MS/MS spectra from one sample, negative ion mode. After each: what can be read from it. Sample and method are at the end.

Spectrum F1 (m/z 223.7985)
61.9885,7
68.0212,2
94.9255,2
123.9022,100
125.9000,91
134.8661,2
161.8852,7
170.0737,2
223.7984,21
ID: Likely inorganic or metal-containing ion. A better scan would help confirm this. Eluted at 19.1 min. Collision energy 77.

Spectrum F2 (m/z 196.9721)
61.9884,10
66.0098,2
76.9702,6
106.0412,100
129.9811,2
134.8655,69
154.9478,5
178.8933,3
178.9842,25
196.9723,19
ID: Likely inorganic or metal-containing ion. The spectrum may be mixed. Eluted at 18.9 min. Collision energy 77.

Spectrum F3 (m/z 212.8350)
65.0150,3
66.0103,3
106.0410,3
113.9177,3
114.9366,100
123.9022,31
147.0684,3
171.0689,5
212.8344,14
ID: Likely inorganic or metal-containing ion. Eluted at 19.0 min. Collision energy 77.

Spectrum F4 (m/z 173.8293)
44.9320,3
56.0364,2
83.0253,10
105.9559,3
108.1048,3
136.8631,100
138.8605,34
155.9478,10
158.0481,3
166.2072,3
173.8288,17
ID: Likely inorganic or metal-containing ion. Eluted at 19.0 min. Collision energy 77.

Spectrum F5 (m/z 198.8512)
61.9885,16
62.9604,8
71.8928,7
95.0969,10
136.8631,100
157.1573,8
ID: Likely inorganic or metal-containing ion. Eluted at 18.9 min. Collision energy 77.

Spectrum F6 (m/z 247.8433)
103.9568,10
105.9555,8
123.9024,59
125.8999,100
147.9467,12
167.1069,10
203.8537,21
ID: Likely inorganic or metal-containing ion. Eluted at 18.9 min. Collision energy 77.

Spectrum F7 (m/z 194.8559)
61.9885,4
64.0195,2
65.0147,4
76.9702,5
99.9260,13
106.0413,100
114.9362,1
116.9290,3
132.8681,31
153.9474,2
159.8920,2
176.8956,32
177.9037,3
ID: Likely inorganic or metal-containing ion. A better scan would help confirm this. The spectrum may be mixed. Eluted at 18.9 min. Collision energy 77.

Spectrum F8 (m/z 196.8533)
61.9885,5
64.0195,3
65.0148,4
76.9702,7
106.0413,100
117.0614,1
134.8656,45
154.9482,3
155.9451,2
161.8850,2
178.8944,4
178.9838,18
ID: Likely inorganic or metal-containing ion. The spectrum may be mixed. Eluted at 19.0 min. Collision energy 77.

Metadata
Instrument: Thermo Orbitrap Exploris 240
Run type: blank
This injection: material: Bacterial cells
Title: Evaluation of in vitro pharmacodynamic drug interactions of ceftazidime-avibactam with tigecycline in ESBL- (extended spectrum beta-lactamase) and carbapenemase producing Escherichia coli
